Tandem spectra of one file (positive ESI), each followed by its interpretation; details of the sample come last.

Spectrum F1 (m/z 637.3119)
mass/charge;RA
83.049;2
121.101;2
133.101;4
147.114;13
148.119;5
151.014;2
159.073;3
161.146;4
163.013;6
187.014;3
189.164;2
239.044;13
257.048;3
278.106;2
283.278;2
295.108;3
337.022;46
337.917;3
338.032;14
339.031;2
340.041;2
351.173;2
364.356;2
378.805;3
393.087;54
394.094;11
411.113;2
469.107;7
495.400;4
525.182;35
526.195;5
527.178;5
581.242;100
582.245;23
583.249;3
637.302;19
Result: C33H51O8P2+; most likely C33H50O8P2 as [M+H]+. No structure assigned. This scan alone may not settle the call. RT 374 s.
Chance of each structure for C33H50O8P2 [M+H]+: CC(C)(C)c1ccc(OP2(=O)OCC3(CO2)COP(=O)(Oc2ccc(C(C)(C)C)cc2C(C)(C)C)OC3)c(C(C)(C)C)c1, p=0.35; something else, p=0.65
Peak assignments: m/z 637.302 C33H51O8P2+ precursor; m/z 581.242 C29H43O8P2+ (loss of C4H8); m/z 525.182 C25H35O8P2+; m/z 393.087 C15H23O8P2+

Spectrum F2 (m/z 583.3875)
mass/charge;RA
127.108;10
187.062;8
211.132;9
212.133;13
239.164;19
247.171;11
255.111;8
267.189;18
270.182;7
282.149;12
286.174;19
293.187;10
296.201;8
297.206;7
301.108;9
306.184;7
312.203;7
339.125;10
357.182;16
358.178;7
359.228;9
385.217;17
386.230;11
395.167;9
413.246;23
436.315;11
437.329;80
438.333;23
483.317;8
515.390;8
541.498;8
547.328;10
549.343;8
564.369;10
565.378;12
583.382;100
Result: C30H56NaO9+; most likely C30H56O9 as [M+Na]+. No structure assigned. Likely class: Fatty Acyls. This scan alone may not settle the call. RT 382 s.
Chance of each structure for C30H56O9 [M+Na]+: CCCCCCCCCC(CC(=O)O)OC(=O)CC(CCCCCCCCC)OC1OC(C)C(O)C(O)C1O, p=0.40; something else, p=0.60
Peak assignments: m/z 583.382 C30H56NaO9+ precursor; m/z 437.329 C26H45O5+; m/z 247.171 C16H23O2+; m/z 187.062 C8H11O5+

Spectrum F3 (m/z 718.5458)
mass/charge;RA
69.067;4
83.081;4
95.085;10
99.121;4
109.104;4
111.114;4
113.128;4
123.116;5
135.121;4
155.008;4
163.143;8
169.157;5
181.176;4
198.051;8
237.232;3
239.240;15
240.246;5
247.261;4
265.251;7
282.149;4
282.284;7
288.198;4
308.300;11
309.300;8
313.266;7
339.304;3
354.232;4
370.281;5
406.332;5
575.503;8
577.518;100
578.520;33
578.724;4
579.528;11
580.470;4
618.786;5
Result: Best ion formula, uncertain: C39H77NO8P+. Likely class: Glycerophospholipids. This scan alone may not settle the call. RT 386 s.
Peak assignments: m/z 577.518 C37H69O4+; m/z 575.503 C37H67O4+; m/z 406.332 C25H44NO3+; m/z 265.251 C18H33O+; m/z 239.240 C16H31O+; m/z 198.051 C5H13NO5P+; m/z 169.157 C11H21O+; m/z 123.116 C9H15+; m/z 95.085 C7H11+

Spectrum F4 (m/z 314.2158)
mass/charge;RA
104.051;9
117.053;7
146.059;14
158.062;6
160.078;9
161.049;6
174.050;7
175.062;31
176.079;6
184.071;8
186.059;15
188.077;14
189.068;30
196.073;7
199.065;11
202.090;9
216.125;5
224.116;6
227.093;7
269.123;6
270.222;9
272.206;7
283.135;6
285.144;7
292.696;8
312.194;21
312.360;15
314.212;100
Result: Best ion formula, uncertain: C20H28NO2+. This scan alone may not settle the call. RT 386 s.

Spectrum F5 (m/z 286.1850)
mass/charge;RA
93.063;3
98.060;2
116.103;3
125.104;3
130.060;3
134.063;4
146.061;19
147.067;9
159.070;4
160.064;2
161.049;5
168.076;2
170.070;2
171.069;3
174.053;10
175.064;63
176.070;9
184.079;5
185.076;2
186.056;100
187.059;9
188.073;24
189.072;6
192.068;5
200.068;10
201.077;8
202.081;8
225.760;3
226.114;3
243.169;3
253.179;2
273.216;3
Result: Likely calcium adduct ion: CaC15H29NNa+. RT 390 s.

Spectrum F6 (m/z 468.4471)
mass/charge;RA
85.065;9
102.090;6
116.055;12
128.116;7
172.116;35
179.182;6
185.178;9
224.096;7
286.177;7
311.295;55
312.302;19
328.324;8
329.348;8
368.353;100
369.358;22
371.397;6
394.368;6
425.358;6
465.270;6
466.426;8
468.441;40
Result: Tentatively CCCCCCCCCCCCCCCCCC(=O)OCCN1C(C)(C)CC(O)CC1(C)C or a related isomer (C29H57NO3, [M+H]+). RT 412 s.
Chance of each structure for C29H57NO3 [M+H]+: CCCCCCCCCCCCCCCCCC(=O)OCCN1C(C)(C)CC(O)CC1(C)C, p=0.61; something else, p=0.39
Peak assignments: m/z 468.441 C29H58NO3+ precursor; m/z 394.368 C25H48NO2+ (loss of C4H10O); m/z 368.353 C23H46NO2+; m/z 328.324 C20H42NO2+; m/z 311.295 C20H39O2+; m/z 102.090 C5H12NO+; m/z 85.065 C5H9O+

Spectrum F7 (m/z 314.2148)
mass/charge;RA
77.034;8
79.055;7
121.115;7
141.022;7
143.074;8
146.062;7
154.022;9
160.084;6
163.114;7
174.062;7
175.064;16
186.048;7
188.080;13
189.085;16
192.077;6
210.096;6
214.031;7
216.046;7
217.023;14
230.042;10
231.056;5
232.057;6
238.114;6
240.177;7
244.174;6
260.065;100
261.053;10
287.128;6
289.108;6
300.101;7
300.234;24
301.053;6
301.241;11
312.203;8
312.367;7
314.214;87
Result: Best ion formula, uncertain: C20H28NO2+. This scan alone may not settle the call. Some main peaks are unassigned, so the spectrum may be mixed. RT 416 s.

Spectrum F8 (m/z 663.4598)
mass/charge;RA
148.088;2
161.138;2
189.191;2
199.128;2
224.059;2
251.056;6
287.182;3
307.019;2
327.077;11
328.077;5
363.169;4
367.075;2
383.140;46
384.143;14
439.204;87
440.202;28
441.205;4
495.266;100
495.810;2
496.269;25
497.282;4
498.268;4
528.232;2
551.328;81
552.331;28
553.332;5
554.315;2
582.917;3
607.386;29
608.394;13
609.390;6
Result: [M+H]+ of C42H63O4P, probably Tris(2,4-di-tert-butylphenyl)phosphate, CC(C)(C)c1ccc(OP(=O)(Oc2ccc(C(C)(C)C)cc2C(C)(C)C)Oc2ccc(C(C)(C)C)cc2C(C)(C)C)c(C(C)(C)C)c1. RT 423 s.
Chance of each structure for C42H63O4P [M+H]+: Tris(2,4-di-tert-butylphenyl)phosphate, CC(C)(C)c1ccc(OP(=O)(Oc2ccc(C(C)(C)C)cc2C(C)(C)C)Oc2ccc(C(C)(C)C)cc2C(C)(C)C)c(C(C)(C)C)c1, p=0.85; something else, p=0.15
Peak assignments: m/z 607.386 C38H56O4P+ (loss of C4H8); m/z 551.328 C34H48O4P+; m/z 497.282 C30H42O4P+; m/z 495.266 C30H40O4P+; m/z 439.204 C26H32O4P+; m/z 383.140 C22H24O4P+

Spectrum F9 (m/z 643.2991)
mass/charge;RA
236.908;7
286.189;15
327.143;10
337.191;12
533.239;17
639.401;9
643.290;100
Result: Best ion formula, uncertain: C33H50NaO7P2+. This ion alone may not settle the call. RT 424 s.

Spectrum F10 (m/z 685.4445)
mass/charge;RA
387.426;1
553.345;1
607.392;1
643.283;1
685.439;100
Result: Best ion formula, uncertain: C42H63NaO4P+. This ion alone may not settle the call. RT 427 s.

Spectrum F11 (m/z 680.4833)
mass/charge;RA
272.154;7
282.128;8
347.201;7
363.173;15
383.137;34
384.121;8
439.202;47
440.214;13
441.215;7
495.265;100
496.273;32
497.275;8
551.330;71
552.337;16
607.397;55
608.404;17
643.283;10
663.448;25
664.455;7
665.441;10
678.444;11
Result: [M+NH4]+ of C42H63O4P, probably Tris(2,4-di-tert-butylphenyl)phosphate, CC(C)(C)c1ccc(OP(=O)(Oc2ccc(C(C)(C)C)cc2C(C)(C)C)Oc2ccc(C(C)(C)C)cc2C(C)(C)C)c(C(C)(C)C)c1. Likely class: Organic phosphoric acids and derivatives. RT 428 s.
Chance of each structure for C42H63O4P [M+NH4]+: Tris(2,4-di-tert-butylphenyl)phosphate, CC(C)(C)c1ccc(OP(=O)(Oc2ccc(C(C)(C)C)cc2C(C)(C)C)Oc2ccc(C(C)(C)C)cc2C(C)(C)C)c(C(C)(C)C)c1, p=0.84; something else, p=0.16
Peak assignments: m/z 664.455 C41H63NO4P+ (loss of CH4); m/z 663.448 C42H64O4P+ (loss of NH3); m/z 607.397 C38H56O4P+ (loss of C4H11N); m/z 551.330 C34H48O4P+; m/z 495.265 C30H40O4P+; m/z 441.215 C26H34O4P+; m/z 439.202 C26H32O4P+; m/z 383.137 C22H24O4P+

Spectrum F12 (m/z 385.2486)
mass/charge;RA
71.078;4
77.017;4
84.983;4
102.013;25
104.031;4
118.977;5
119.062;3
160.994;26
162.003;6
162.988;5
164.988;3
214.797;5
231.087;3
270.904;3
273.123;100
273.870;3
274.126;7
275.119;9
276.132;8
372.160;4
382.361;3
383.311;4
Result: Best ion formula, uncertain: C19H37N4S2+. RT 436 s.
Chance of each structure for C19H36N4S2 [M+H]+: 6-(dioctylamino)-1H-1,3,5-triazine-2,4-dithione, CCCCCCCCN(CCCCCCCC)c1nc(=S)[nH]c(=S)[nH]1, p=0.10; 6-[bis(2-ethylhexyl)amino]-1H-1,3,5-triazine-2,4-dithione, CCCCC(CC)CN(CC(CC)CCCC)c1nc(=S)[nH]c(=S)[nH]1, p=0.06; something else, p=0.84
Peak assignments: m/z 273.123 C11H21N4S2+

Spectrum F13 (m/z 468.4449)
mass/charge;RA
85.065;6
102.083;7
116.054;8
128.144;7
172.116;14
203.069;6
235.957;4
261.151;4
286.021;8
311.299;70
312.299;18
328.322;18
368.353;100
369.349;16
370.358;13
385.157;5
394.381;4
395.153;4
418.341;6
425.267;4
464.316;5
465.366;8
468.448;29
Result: Tentatively CCCCCCCCCCCCCCCCCC(=O)OCCN1C(C)(C)CC(O)CC1(C)C or a related isomer (C29H57NO3, [M+H]+). RT 441 s.
Chance of each structure for C29H57NO3 [M+H]+: CCCCCCCCCCCCCCCCCC(=O)OCCN1C(C)(C)CC(O)CC1(C)C, p=0.60; something else, p=0.40
Peak assignments: m/z 369.349 C27H45+ (loss of C2H13NO3); m/z 368.353 C23H46NO2+; m/z 328.322 C20H42NO2+; m/z 128.144 C8H18N+; m/z 85.065 C5H9O+

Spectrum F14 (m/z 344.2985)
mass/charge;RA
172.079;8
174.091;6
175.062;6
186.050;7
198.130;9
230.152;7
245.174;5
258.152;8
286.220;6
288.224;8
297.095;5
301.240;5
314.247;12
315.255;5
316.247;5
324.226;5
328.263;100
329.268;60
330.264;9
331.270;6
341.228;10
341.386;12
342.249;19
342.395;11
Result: Best ion formula, uncertain: C23H38NO+. This scan alone may not settle the call. RT 441 s.
Peak assignments: m/z 328.263 C22H34NO+ (loss of CH4); m/z 314.247 C21H32NO+ (loss of C2H6); m/z 230.152 C15H20NO+; m/z 174.091 C11H12NO+

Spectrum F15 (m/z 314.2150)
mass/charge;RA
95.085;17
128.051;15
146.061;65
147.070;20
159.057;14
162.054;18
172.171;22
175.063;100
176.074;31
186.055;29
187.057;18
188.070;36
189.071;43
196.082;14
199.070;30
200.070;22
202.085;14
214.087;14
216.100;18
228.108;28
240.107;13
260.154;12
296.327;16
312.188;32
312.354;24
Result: C20H28NO2+; most likely C20H27NO2 as [M+H]+. No structure assigned. Likely class: Quinolines and derivatives. This scan alone may not settle the call. RT 443 s.
Chance of each structure for C20H27NO2 [M+H]+: 1-hydroxy-2-[(Z)-undec-4-enyl]quinolin-4-one, CCCCCCC=CCCCc1cc(=O)c2ccccc2n1O, p=0.18; CCCCCCC=CCCCc1[nH]c2ccccc2c(=O)c1O (in silico), p=0.03; something else, p=0.79
Peak assignments: m/z 216.100 C13H14NO2+ (loss of C7H14); m/z 214.087 C13H12NO2+; m/z 202.085 C12H12NO2+; m/z 200.070 C12H10NO2+; m/z 188.070 C11H10NO2+; m/z 186.055 C11H8NO2+; m/z 172.171 C10H22NO+; m/z 162.054 C9H8NO2+; m/z 146.061 C9H8NO+; m/z 128.051 C9H6N+; m/z 95.085 C7H11+

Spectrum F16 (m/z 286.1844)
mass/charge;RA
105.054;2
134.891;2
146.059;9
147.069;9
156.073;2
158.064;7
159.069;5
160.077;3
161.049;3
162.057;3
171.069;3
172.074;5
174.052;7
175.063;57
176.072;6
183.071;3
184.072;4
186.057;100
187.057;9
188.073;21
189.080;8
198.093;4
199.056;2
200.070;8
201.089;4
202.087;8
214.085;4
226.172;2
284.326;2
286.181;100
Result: Likely calcium adduct ion: CaC15H29NNa+. RT 444 s.

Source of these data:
Organism: Pseudomonas aeruginosa
Instrument: microTOF LC
This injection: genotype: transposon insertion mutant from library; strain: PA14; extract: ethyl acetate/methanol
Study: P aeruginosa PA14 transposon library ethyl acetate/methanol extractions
